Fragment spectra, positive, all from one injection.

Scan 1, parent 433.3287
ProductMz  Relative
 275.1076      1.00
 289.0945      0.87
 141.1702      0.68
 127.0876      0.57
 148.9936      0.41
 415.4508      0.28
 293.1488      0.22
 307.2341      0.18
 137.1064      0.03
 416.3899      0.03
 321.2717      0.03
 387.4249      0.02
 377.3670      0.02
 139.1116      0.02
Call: The ion is C27H45O4+. A better scan would help confirm this. Much of the strong signal is not assigned to this ion. RT = 2777 s

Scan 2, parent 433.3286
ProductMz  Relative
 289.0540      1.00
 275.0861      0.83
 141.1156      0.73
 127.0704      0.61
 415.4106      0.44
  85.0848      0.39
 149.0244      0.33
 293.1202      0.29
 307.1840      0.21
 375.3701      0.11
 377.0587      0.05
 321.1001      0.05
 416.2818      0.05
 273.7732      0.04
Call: The ion is C27H45O4+. A better scan would help confirm this. Much of the strong signal is not assigned to this ion. RT = 2840 s

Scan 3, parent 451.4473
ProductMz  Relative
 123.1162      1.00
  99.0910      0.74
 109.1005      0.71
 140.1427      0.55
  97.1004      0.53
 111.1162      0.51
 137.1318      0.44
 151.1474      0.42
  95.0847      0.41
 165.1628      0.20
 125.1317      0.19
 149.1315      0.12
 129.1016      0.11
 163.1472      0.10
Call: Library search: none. No formula scored well. Fragments with one fitting formula: 151.1474 C11H19+, 140.1427 C9H18N+, 137.1318 C10H17+, 123.1162 C9H15+, 111.1162 C8H15+, 109.1005 C8H13+, 99.0910 C5H11N2+, 97.1004 C7H13+. RT = 2857 s

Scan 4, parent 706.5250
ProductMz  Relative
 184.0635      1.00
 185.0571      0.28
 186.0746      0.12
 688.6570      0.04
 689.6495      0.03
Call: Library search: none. Ranked ion formulas (unconfirmed): C38H78NO6P2+ (80% of fragment height). RT = 2814 s

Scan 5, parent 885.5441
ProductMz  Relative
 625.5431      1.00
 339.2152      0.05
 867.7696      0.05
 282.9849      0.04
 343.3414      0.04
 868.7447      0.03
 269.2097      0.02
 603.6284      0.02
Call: C47H82O13P+; most likely C47H81O13P as [M+H]+. No structure assigned. Likely class: Glycerophospholipids. A better scan would help confirm this. RT = 2841 s

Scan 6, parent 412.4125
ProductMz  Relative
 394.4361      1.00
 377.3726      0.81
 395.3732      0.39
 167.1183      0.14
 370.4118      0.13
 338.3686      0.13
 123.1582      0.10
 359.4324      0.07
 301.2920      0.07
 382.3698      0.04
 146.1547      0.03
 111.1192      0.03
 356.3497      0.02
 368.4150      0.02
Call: Best ion formula, uncertain: C26H54NO2+. Much of the strong signal is not assigned to this ion. RT = 2774 s

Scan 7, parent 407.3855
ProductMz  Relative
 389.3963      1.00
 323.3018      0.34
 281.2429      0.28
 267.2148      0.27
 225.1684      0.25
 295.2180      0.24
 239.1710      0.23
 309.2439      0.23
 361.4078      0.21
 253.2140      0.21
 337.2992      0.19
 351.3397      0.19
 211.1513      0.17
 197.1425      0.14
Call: The ion is C27H51O2+. A better scan would help confirm this. Much of the strong signal is not assigned to this ion. RT = 2811 s

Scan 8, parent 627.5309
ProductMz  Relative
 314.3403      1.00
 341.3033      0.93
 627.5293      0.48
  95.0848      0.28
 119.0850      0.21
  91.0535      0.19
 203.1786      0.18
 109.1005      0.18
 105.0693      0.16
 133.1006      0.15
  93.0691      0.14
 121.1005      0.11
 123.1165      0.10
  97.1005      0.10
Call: Fragment formulas: 341.3033 C21H41O3+, 203.1786 C15H23+, 119.0850 C9H11+, 109.1005 C8H13+, 95.0848 C7H11+, 91.0535 C7H7+. The ion is C41H71O4+. RT = 2783 s

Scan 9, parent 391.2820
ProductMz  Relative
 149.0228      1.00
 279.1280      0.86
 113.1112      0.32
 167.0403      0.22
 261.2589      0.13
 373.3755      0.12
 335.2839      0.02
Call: C24H39O4+; most likely C24H38O4 as [M+H]+. No structure assigned. Much of the strong signal is not assigned to this ion. RT = 2887 s

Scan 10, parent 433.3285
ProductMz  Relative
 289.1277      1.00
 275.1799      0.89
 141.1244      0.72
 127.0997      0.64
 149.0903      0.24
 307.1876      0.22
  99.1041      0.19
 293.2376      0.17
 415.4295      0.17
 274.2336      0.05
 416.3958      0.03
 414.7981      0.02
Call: Best ion formula, uncertain: C27H45O4+. Much of the strong signal is not assigned to this ion. RT = 2714 s

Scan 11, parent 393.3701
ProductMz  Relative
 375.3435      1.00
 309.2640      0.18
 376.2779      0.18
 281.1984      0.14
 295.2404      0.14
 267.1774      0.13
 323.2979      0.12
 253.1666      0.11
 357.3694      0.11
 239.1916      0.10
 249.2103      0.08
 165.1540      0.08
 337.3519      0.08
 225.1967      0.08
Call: Best ion formula, uncertain: C26H49O2+. A better scan would help confirm this. Much of the strong signal is not assigned to this ion. RT = 2806 s

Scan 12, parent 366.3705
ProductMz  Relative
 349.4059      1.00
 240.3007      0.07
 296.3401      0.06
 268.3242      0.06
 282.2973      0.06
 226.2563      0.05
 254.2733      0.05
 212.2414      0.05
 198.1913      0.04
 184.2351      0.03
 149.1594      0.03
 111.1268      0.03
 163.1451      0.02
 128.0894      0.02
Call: The ion is C24H48NO+. A better scan would help confirm this. Much of the strong signal is not assigned to this ion. RT = 2733 s

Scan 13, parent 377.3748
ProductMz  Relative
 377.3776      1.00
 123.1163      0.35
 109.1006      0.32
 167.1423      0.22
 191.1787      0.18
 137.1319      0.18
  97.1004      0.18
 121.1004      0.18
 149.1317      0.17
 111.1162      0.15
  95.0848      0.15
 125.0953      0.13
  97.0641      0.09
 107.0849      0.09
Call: Best ion formula, uncertain: C26H49O+. RT = 2793 s

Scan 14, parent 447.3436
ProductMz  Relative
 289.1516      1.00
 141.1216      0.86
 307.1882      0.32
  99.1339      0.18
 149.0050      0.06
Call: Best ion formula, uncertain: C28H47O4+. Much of the strong signal is not assigned to this ion. RT = 2830 s

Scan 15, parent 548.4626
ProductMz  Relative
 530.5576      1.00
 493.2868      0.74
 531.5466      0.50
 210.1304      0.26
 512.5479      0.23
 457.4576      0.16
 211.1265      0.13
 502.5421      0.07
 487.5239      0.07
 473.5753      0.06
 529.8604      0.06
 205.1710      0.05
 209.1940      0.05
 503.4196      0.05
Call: Best ion formula, uncertain: C34H62NO4+. A better scan would help confirm this. Much of the strong signal is not assigned to this ion. RT = 2829 s

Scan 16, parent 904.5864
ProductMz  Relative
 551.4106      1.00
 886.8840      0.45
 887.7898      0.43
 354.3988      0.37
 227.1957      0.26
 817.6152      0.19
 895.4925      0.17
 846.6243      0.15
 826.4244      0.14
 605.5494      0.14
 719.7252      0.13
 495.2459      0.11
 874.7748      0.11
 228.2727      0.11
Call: Best ion formula, uncertain: C47H87NO13P+. A better scan would help confirm this. Much of the strong signal is not assigned to this ion. RT = 2892 s

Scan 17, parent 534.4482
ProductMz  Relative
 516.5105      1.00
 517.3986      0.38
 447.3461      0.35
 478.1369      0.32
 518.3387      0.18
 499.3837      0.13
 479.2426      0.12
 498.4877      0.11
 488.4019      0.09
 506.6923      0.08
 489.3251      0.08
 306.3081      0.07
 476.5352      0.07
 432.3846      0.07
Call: Best ion formula, uncertain: C33H60NO4+. A better scan would help confirm this. Much of the strong signal is not assigned to this ion. RT = 2717 s

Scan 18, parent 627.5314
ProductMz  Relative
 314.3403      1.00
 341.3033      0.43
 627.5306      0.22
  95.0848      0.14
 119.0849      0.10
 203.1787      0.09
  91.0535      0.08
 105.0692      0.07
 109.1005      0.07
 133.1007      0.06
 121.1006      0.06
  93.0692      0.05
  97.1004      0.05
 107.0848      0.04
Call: Peaks explained: 341.3033 C21H41O3+, 203.1787 C15H23+, 119.0849 C9H11+, 95.0848 C7H11+. The ion is C41H71O4+. Much of the strong signal is not assigned to this ion. RT = 2714 s

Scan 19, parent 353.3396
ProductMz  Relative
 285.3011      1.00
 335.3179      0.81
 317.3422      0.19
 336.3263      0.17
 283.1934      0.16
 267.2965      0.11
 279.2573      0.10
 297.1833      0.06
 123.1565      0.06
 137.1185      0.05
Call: The ion is C23H45O2+. A better scan would help confirm this. RT = 2699 s

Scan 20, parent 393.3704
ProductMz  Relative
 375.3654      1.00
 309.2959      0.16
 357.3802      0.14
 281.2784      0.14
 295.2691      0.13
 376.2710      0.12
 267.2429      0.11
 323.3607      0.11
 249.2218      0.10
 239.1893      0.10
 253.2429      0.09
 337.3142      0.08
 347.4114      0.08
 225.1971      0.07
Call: Best ion formula, uncertain: C26H49O2+. RT = 2742 s

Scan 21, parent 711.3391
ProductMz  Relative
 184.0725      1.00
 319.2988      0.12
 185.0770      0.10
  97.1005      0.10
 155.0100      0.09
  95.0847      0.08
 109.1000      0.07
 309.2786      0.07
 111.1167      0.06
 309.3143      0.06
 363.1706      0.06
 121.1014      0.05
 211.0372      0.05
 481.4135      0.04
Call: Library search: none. No formula scored well. Fragments with one fitting formula: 111.1167 C8H15+, 97.1005 C7H13+, 95.0847 C7H11+. RT = 2697 s

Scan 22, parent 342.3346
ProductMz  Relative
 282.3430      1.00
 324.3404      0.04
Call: The ion is C21H44NO2+. A better scan would help confirm this. Much of the strong signal is not assigned to this ion. RT = 2799 s

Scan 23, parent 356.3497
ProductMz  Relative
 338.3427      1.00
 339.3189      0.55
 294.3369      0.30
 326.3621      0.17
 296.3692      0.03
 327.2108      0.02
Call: Best ion formula, uncertain: C22H46NO2+. RT = 2751 s

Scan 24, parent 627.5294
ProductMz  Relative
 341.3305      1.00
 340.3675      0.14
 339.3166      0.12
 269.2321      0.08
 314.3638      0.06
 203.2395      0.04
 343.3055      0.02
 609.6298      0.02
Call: The ion is C41H71O4+. A better scan would help confirm this. Much of the strong signal is not assigned to this ion. RT = 2846 s

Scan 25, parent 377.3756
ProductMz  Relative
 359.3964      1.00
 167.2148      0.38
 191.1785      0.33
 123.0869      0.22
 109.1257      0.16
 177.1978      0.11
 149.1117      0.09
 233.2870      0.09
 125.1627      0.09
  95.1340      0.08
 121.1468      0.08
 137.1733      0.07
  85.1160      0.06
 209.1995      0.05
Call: Best ion formula, uncertain: C26H49O+. A better scan would help confirm this. Much of the strong signal is not assigned to this ion. RT = 2853 s

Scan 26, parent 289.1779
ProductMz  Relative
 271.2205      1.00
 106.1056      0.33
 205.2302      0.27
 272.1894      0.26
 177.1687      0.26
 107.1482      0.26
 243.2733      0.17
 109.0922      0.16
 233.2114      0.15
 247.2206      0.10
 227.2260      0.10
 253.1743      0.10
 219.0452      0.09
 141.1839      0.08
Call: Best ion formula, uncertain: C18H25O3+. A better scan would help confirm this. Much of the strong signal is not assigned to this ion. RT = 2718 s

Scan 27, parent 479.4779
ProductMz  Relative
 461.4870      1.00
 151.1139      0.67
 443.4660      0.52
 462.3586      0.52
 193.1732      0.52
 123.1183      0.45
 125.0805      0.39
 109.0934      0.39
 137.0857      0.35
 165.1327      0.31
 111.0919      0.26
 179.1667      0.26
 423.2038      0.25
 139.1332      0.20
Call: Best ion formula, uncertain: C32H63O2+. A better scan would help confirm this. Much of the strong signal is not assigned to this ion. RT = 2875 s

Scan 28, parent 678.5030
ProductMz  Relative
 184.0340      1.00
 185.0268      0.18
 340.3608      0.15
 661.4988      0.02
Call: Best ion formula, uncertain: C36H73NO8P+. A better scan would help confirm this. RT = 2725 s

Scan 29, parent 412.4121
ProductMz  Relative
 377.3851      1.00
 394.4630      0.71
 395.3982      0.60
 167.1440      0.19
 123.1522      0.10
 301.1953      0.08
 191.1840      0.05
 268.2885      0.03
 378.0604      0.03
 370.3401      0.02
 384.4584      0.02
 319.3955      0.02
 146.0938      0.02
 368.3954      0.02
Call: Best ion formula, uncertain: C26H54NO2+. A better scan would help confirm this. Much of the strong signal is not assigned to this ion. RT = 2831 s

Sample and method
Species: Homo sapiens
Instrument: LTQ Orbitrap Velos
Study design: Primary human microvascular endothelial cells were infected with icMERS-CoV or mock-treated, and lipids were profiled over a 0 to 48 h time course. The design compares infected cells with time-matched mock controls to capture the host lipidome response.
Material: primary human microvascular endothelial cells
Time: 12 h
Method: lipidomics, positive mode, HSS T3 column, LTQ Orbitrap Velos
Extract: MPLEx chloroform phase (lipids)
Treatment: mock infection
Project: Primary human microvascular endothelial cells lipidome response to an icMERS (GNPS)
Tags: omics, lipidomics, MERS-CoV
